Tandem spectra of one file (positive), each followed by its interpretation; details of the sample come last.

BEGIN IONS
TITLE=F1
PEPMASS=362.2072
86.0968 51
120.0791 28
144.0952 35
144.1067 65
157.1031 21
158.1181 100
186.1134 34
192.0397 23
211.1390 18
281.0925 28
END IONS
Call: Ion formula probably C19H28N3O4+. Confidence 0.55. Retention 14.2 min.
Structure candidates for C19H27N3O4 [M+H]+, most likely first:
- COCC(=O)N(CC(=O)N1CC(=O)N(c2ccc(C)cc2)C1)CC(C)C: 0.17
- other: 0.83

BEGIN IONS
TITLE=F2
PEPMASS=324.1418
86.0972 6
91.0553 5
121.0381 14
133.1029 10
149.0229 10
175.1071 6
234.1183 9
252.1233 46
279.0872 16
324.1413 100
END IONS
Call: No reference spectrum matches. No confident formula. Low-mass fragments fit 91.0553 C7H7+, 86.0972 C5H12N+. Retention 14.4 min.

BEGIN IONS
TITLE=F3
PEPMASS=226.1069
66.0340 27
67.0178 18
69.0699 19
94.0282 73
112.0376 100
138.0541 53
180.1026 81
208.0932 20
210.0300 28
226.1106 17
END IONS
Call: Main product ions: 180.1026 C10H14NO2+, 94.0282 C5H4NO+. C11H16NO4+; most likely C11H15NO4 as [M+H]+. No structure assigned. Confidence 0.97. Retention 14.1 min.

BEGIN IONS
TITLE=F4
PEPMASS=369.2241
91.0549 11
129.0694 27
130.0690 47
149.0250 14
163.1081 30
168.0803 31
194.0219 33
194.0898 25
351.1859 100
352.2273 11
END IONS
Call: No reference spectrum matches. No confident formula. Low-mass fragments fit 129.0694 C10H9+, 91.0549 C7H7+. Retention 14.3 min.

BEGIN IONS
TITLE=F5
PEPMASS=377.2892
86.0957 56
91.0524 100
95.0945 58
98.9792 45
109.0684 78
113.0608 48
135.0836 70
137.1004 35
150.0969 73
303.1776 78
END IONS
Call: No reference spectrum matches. No confident formula. Low-mass fragments fit 113.0608 C6H9O2+, 86.0957 C5H12N+. Retention 14.1 min.

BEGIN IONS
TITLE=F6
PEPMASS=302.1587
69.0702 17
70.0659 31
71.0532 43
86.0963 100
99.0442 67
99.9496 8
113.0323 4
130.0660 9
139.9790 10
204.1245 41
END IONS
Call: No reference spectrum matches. No confident formula. Low-mass fragments fit 86.0963 C5H12N+, 70.0659 C4H8N+, 69.0702 C5H9+. Retention 14.4 min.

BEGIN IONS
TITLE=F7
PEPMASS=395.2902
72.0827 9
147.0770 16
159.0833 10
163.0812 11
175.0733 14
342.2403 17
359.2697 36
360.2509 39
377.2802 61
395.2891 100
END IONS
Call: Ion formula probably C22H39N2O4+. A better scan would help confirm this. Retention 14.4 min.

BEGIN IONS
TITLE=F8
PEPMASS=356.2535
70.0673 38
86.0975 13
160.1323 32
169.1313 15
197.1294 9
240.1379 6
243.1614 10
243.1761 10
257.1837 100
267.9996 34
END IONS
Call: Ion formula C18H34N3O4+; adduct and structure open. A better scan would help confirm this. Retention 14.4 min.

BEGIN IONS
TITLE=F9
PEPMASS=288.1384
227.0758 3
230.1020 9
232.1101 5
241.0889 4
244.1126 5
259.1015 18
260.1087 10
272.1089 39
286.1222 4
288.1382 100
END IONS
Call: Fragment formulas: 272.1089 C19H14NO+, 260.1087 C18H14NO+, 244.1126 C18H14N+. Ion formula probably C20H18NO+. Confidence 0.58. Retention 14.1 min.

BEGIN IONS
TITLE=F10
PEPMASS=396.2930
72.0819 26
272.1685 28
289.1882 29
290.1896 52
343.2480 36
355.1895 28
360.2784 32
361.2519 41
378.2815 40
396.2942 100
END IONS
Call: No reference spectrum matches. No confident formula. Low-mass fragments fit 72.0819 C4H10N+. Retention 14.4 min.

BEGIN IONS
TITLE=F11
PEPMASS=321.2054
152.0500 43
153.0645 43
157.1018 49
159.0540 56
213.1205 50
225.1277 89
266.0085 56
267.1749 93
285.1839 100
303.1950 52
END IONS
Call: C19H29O4+; most likely C19H28O4 as [M+H]+. No structure assigned. Retention 14.1 min.

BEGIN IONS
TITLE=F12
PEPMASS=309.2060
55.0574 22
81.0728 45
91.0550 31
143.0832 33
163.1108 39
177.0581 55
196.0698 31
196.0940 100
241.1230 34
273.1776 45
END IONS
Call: Ion formula probably C18H29O4+. Much of the strong signal is not assigned to this ion. Retention 14.4 min.

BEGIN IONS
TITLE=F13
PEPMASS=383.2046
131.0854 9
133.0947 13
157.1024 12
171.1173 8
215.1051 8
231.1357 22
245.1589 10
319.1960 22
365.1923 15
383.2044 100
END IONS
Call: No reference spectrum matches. No confident formula. Low-mass fragments fit 171.1173 C13H15+, 157.1024 C12H13+, 131.0854 C10H11+. Retention 14.1 min.

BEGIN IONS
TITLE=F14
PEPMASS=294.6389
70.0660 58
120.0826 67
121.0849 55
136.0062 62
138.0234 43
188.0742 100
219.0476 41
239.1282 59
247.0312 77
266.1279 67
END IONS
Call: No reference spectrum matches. No confident formula. Low-mass fragments fit 70.0660 C4H8N+. Retention 14.4 min.

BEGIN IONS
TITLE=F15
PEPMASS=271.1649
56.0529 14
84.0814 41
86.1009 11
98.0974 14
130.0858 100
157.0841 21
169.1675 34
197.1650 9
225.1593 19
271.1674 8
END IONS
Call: C13H23N2O4+; most likely C13H22N2O4 as [M+H]+. No structure assigned. A better scan would help confirm this. Confidence 0.73. Retention 14.2 min.

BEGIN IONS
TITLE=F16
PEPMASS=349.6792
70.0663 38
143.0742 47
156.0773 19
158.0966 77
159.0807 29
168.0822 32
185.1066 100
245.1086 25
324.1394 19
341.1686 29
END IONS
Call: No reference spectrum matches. No confident formula. Low-mass fragments fit 70.0663 C4H8N+. Retention 14.3 min.

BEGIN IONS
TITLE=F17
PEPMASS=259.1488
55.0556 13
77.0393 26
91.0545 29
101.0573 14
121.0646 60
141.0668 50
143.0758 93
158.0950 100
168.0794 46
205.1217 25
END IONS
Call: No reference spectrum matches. No confident formula. Low-mass fragments fit 77.0393 C6H5+. Retention 14.5 min.

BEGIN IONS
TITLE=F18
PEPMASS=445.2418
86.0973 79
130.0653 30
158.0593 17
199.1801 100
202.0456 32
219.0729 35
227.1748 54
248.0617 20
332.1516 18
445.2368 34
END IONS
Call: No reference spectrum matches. No confident formula. Low-mass fragments fit 130.0653 C9H8N+, 86.0973 C5H12N+. Retention 14.3 min.

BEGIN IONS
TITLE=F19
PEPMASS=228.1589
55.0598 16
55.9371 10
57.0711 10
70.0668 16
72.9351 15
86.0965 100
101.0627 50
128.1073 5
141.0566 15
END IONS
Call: Ion formula C12H22NO3+; adduct and structure open. A better scan would help confirm this. Much of the strong signal is not assigned to this ion. Retention 14.5 min.

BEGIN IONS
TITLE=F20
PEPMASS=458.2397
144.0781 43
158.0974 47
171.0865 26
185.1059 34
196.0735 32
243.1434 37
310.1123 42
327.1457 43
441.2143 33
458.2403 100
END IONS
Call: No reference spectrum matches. No confident formula. Precursor loses NH3 to 441.2143. Low-mass fragments fit 158.0974 C11H12N+. Retention 14.5 min.

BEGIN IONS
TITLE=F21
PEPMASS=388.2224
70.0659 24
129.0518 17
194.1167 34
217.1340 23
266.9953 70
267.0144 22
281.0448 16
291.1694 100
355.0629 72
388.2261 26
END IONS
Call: Assigned ions: 291.1694 C16H23N2O3+, 217.1340 C13H17N2O+, 194.1167 C11H16NO2+, 70.0659 C4H8N+. C21H30N3O4+; most likely C21H29N3O4 as [M+H]+. No structure assigned. Retention 14.4 min.

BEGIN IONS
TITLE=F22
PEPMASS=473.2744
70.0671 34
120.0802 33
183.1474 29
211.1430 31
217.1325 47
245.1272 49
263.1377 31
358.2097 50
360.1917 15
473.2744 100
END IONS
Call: C25H37N4O5+; most likely C25H36N4O5 as [M+H]+. No structure assigned. Confidence 1.00. Retention 14.0 min.
Structure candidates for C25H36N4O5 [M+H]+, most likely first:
- CC(C)CC(N)C(=O)N1CCCC1C(=O)NC(Cc1ccccc1)C(=O)N1CCCC1C(=O)O (in silico): 0.12
- CCC(C)C(N)C(=O)N1CCCC1C(=O)NC(Cc1ccccc1)C(=O)N1CCCC1C(=O)O (in silico): 0.06
- other: 0.82

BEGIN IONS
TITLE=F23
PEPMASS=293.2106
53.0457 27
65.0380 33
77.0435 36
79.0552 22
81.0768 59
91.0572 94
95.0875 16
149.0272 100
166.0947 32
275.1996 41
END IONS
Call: Ion formula probably C18H29O3+. Retention 14.1 min.

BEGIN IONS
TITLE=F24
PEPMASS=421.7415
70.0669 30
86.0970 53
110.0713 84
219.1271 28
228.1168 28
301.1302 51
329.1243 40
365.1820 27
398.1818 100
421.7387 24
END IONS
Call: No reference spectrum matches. No confident formula. Low-mass fragments fit 86.0970 C5H12N+. Retention 14.1 min.

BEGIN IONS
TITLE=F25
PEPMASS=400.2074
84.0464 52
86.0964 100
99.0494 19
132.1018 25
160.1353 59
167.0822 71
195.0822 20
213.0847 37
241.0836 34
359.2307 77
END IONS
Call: Ion formula probably C18H35KNO6+. This ion alone may not settle the call. Retention 14.4 min.

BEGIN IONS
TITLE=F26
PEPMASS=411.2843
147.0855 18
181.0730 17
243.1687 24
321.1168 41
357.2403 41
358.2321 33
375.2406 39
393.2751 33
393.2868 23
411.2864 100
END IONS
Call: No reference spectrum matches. No confident formula. Precursor loses H2O to 393.2751. Retention 14.1 min.

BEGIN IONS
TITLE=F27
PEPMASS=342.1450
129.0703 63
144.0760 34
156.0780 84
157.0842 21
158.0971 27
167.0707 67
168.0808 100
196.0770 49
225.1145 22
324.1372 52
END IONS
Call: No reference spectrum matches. Formula candidates: C18H20N3O4+ (score 0.75, explains 77%). Top candidate: [M+H]+ of C18H19N3O4. Under C18H20N3O4+: main product ions: 196.0770 C13H10NO+, 168.0808 C12H10N+, 167.0707 C9H11O3+, 158.0971 C11H12N+, 144.0760 C5H10N3O2+, 129.0703 C10H9+. Precursor loses H2O to 324.1372. Retention 14.5 min.

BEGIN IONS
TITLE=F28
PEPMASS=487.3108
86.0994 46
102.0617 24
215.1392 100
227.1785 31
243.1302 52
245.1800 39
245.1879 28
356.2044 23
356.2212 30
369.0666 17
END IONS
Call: C23H43N4O7+; most likely C23H42N4O7 as [M+H]+. No structure assigned. A better scan would help confirm this. Confidence 0.70. Retention 14.1 min.

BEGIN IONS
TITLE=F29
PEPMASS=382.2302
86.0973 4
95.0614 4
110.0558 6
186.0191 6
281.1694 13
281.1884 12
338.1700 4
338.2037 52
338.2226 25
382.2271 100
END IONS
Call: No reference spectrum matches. No confident formula. Low-mass fragments fit 95.0614 C5H7N2+, 86.0973 C5H12N+. Retention 14.3 min.

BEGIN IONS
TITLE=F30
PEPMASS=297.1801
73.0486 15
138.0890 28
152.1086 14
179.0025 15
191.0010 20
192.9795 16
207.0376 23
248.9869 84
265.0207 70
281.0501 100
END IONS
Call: Likely siloxane background ion. Confidence 0.95. Retention 14.4 min.

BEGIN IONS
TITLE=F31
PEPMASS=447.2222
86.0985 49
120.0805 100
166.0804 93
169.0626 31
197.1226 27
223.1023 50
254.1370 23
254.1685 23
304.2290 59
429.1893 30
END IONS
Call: C22H31N4O6+; most likely C22H32N4O7 as [M+H-H2O]+. No structure assigned. A better scan would help confirm this. Confidence 0.71. Retention 14.2 min.

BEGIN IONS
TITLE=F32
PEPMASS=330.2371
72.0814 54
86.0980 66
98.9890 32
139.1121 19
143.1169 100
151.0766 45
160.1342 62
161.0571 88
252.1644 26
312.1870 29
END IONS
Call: Ion formula C16H32N3O4+; adduct and structure open. A better scan would help confirm this. Retention 14.3 min.

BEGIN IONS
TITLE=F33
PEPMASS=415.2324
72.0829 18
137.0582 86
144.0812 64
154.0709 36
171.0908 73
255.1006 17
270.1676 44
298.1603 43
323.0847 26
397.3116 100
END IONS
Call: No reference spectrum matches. No confident formula. Low-mass fragments fit 144.0812 C10H10N+. Retention 14.3 min.

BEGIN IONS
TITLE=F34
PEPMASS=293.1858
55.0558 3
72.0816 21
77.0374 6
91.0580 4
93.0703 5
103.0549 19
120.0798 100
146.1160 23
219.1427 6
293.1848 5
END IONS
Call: Ion formula C16H25N2O3+; adduct and structure open. A better scan would help confirm this. Retention 14.4 min.

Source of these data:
Source given for the study: vinegar
Mass spectrometer: Agilent 5977B,  TripleTOF5600
This injection: material: commercial vinegar
Dataset: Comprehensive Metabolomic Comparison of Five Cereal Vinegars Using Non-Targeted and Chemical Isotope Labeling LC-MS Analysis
Keywords: GC-MS, LC-MS
